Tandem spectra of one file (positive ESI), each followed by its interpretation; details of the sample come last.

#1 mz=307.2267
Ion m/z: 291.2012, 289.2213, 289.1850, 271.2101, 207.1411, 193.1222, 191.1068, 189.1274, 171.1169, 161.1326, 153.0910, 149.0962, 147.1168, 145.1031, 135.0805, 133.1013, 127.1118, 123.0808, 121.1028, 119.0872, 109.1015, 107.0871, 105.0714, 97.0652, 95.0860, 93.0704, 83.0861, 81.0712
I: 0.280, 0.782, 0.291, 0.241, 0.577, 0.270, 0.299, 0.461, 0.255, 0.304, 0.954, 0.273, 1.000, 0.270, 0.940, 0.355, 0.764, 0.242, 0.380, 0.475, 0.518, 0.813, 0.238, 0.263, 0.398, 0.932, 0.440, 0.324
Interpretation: Likely formula C19H30O3 ([M+H]+, ion C19H31O3+). Retention time: 4.7 min.

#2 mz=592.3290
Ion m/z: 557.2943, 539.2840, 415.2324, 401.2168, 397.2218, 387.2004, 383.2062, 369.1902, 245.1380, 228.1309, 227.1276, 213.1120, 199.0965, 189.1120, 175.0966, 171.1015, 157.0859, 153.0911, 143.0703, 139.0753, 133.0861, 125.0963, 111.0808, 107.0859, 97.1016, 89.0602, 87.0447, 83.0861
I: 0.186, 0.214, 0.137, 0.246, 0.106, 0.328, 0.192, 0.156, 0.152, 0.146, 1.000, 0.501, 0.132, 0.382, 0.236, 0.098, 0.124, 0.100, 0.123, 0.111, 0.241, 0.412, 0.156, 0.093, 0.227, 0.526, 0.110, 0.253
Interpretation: Neutral losses: H2O + NH3 to 557.2943. Best ion formula, uncertain: C28H50NO12+. Retention time: 4.6 min.

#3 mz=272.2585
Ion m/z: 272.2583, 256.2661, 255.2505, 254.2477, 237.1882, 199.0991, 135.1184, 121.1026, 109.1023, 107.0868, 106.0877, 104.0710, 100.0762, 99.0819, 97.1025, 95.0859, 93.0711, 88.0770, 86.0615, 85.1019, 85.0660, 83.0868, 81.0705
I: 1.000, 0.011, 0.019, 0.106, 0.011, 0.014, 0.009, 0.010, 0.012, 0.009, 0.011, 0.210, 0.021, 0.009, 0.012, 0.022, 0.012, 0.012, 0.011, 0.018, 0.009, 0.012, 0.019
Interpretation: Neutral losses: H2O to 254.2477. The ion is C16H34NO2+. A better scan would help confirm this. Retention time: 4.6 min.

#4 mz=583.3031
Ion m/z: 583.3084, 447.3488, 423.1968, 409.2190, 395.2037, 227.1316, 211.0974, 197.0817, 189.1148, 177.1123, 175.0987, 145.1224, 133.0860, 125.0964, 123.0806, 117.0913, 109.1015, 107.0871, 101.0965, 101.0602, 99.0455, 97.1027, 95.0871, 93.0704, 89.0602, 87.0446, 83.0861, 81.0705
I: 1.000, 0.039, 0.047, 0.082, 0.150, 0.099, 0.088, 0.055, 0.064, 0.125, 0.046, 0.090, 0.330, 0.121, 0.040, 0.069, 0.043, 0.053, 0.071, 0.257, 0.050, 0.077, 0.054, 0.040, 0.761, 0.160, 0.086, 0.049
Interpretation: Low-mass fragments fit 101.0602 C5H9O2+, 89.0602 C4H9O2+, 87.0446 C4H7O2+. No confident formula. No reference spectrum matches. Retention time: 4.7 min.

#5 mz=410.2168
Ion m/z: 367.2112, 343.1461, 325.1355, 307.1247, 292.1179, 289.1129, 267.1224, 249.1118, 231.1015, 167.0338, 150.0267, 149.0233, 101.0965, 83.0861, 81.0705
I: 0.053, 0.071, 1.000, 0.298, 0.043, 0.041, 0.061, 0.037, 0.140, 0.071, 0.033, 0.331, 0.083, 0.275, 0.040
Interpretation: Likely metal adduct ion. Retention time: 4.6 min.

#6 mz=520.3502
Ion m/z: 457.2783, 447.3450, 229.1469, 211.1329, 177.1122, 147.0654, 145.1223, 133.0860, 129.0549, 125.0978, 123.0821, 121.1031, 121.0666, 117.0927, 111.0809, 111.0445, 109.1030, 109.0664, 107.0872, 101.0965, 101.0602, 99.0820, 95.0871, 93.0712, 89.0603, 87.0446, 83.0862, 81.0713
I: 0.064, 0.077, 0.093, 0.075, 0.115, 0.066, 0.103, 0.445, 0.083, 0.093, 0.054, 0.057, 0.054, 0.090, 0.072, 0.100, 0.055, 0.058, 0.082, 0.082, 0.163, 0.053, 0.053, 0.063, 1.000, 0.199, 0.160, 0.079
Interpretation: Best ion formula, uncertain: C26H50NO9+. A better scan would help confirm this. Retention time: 4.7 min.

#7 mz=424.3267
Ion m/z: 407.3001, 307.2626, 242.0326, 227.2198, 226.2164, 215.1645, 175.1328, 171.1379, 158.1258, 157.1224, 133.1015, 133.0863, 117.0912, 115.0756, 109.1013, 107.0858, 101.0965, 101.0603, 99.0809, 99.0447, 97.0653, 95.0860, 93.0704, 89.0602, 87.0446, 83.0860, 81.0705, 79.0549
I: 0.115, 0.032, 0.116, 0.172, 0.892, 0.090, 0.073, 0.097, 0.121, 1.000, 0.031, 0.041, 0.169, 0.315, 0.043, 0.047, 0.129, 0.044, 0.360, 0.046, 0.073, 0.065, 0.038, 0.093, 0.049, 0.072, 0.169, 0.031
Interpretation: Neutral losses: NH3 to 407.3001. Fragment formulas: 226.2164 C14H28NO+, 157.1224 C9H17O2+, 99.0809 C6H11O+. Best ion formula, uncertain: C21H46NO7+. Retention time: 4.6 min.

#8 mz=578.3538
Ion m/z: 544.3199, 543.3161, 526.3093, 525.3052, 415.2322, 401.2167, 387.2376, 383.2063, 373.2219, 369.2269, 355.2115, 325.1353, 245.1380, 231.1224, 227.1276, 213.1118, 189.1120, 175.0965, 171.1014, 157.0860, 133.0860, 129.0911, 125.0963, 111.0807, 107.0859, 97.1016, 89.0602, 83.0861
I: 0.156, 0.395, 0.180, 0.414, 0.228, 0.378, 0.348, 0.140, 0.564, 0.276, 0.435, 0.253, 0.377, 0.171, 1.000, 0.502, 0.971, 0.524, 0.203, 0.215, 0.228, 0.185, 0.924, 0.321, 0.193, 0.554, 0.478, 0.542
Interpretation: Fragments: 373.2219 C19H33O7+, 227.1276 C12H19O4+, 189.1120 C9H17O4+, 125.0963 C8H13O+. Best ion formula, uncertain: C28H52NO11+. Retention time: 4.7 min.

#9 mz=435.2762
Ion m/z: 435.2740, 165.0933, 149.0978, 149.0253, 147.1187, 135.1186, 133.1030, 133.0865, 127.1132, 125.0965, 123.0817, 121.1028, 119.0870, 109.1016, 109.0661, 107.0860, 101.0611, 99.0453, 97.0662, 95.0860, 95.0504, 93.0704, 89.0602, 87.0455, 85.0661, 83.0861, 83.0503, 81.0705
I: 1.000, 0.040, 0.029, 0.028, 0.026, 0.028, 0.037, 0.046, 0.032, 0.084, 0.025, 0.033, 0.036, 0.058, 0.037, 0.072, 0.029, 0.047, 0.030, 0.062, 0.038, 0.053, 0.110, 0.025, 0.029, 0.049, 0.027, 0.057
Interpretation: Best ion formula, uncertain: C25H39O6+. A better scan would help confirm this. Retention time: 4.6 min.

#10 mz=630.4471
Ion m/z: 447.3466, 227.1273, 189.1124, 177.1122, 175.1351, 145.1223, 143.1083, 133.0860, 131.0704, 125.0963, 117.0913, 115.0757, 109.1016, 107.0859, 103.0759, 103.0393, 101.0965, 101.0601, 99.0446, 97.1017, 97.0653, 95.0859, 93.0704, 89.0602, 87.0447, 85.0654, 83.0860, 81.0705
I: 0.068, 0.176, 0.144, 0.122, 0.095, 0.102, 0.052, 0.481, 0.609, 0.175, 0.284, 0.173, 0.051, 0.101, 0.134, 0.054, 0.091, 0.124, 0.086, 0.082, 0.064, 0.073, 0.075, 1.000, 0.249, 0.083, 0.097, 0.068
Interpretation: Low-mass fragments fit 117.0913 C6H13O2+, 89.0602 C4H9O2+, 87.0447 C4H7O2+. No confident formula. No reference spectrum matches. Retention time: 4.6 min.

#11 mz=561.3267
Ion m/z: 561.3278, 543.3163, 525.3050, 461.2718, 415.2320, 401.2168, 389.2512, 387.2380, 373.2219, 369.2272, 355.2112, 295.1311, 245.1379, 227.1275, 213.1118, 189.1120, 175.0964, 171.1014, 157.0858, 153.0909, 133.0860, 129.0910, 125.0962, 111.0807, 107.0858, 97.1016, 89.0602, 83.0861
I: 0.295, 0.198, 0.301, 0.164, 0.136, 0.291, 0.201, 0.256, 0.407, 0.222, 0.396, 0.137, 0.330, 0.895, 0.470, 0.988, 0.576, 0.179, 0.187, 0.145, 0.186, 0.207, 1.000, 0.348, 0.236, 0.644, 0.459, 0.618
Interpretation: Neutral losses: H2O to 543.3163. Main product ions: 227.1275 C12H19O4+, 189.1120 C9H17O4+, 125.0962 C8H13O+, 97.1016 C7H13+. Best ion formula, uncertain: C28H49O11+. Retention time: 4.7 min.

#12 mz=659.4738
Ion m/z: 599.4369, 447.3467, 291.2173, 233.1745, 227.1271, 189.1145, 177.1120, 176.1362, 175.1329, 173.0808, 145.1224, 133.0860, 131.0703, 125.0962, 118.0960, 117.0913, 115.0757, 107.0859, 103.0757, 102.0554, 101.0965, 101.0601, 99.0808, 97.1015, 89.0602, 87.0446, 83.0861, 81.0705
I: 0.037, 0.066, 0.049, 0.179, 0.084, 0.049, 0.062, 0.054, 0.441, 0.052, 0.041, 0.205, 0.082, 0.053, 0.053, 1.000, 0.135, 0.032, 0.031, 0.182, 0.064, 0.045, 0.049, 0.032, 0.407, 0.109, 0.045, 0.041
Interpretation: Low-mass fragments fit 117.0913 C6H13O2+, 102.0554 C4H8NO2+, 89.0602 C4H9O2+. No confident formula. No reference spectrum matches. Retention time: 4.6 min.

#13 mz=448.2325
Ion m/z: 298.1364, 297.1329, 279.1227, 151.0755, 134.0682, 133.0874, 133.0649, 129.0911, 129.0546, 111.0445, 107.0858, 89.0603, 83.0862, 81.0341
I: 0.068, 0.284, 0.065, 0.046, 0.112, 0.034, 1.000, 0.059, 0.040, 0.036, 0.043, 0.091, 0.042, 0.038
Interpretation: Likely formula C24H30O7 ([M+NH4]+, ion C24H34NO7+). Retention time: 4.7 min.

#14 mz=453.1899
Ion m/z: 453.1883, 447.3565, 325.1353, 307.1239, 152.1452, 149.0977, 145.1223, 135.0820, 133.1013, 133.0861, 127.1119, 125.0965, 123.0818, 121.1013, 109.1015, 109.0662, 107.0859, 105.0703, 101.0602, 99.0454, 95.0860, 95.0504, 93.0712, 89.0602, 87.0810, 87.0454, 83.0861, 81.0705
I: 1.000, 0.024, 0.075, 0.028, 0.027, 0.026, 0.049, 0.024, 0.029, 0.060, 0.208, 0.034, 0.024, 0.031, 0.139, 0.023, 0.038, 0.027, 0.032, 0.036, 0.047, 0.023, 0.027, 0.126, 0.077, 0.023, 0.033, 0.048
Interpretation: Candidate ion formulas, none certain: C18H33N2O9S+, score 0.51. Under C18H33N2O9S+: fragments: 127.1119 C8H15O+, 109.1015 C8H13+, 89.0602 C4H9O2+, 87.0810 C5H11O+. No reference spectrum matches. Retention time: 4.6 min.

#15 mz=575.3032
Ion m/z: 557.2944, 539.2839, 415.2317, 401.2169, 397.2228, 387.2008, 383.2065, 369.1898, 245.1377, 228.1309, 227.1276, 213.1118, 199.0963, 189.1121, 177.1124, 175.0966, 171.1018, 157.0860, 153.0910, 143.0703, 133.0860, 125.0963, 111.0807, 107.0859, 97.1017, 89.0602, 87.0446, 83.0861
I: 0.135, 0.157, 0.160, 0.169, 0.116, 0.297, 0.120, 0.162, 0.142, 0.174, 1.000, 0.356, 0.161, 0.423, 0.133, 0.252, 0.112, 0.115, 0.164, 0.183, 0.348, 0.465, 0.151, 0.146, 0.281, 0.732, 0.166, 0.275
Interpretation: Neutral losses: H2O to 557.2944, 2 H2O to 539.2839. Best ion formula, uncertain: C28H47O12+. Retention time: 4.6 min.

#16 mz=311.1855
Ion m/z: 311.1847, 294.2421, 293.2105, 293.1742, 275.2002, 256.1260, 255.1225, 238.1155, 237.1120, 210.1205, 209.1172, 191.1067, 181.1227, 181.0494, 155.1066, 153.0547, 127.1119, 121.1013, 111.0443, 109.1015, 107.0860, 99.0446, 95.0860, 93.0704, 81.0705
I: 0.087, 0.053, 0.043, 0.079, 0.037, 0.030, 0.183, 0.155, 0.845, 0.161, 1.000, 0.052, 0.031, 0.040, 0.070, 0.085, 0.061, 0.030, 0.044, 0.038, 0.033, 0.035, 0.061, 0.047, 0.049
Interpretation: Neutral losses: C4H8 to 255.1225. Likely formula C17H26O5 ([M+H]+, ion C17H27O5+). Retention time: 4.6 min.

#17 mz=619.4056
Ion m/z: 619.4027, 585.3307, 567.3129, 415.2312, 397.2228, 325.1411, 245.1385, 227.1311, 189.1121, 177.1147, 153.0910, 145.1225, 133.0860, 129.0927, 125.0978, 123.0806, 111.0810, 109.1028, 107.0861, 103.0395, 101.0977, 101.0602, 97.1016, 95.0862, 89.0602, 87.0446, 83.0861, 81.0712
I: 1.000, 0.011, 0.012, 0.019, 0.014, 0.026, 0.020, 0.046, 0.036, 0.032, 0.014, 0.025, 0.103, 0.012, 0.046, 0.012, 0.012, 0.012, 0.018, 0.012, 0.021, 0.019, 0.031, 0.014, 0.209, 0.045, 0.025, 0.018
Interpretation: Likely formula C30H60O11 ([M+Na]+, ion C30H60NaO11+). This ion alone may not settle the call. Retention time: 4.7 min.

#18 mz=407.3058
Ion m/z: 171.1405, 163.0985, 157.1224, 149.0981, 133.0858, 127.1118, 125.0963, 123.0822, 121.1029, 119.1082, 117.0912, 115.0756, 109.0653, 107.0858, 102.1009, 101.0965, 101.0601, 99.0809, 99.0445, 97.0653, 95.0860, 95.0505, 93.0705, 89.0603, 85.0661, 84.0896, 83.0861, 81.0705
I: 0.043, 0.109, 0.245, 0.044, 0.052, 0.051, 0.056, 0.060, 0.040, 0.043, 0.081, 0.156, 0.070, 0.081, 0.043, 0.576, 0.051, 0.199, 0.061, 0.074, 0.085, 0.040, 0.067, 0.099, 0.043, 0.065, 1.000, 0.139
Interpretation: Low-mass fragments fit 101.0965 C6H13O+, 99.0809 C6H11O+, 83.0861 C6H11+. Candidate ion formulas, none certain: C27H39N2O+, score 0.32. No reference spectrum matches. Retention time: 4.6 min.

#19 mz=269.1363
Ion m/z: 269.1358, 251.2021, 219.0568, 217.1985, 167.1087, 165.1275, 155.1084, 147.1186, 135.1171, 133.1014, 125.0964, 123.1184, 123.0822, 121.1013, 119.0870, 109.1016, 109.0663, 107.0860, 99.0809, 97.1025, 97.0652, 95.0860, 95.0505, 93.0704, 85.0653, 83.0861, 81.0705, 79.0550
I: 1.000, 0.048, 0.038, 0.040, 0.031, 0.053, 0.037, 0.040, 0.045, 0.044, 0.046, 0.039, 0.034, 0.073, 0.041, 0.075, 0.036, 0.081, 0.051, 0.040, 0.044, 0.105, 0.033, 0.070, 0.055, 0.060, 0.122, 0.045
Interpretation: Fragment formulas: 109.1016 C8H13+, 107.0860 C8H11+, 95.0860 C7H11+, 81.0705 C6H9+. Best ion formula, uncertain: C12H22NaO5+. Retention time: 4.6 min.

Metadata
Listed for the study as a whole: Homo sapiens, environmental samples
Instrument: Orbitrap (Q-Exactive)
Preparation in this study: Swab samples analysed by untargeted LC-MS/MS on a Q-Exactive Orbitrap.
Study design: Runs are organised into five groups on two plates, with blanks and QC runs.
Run details: material: swab
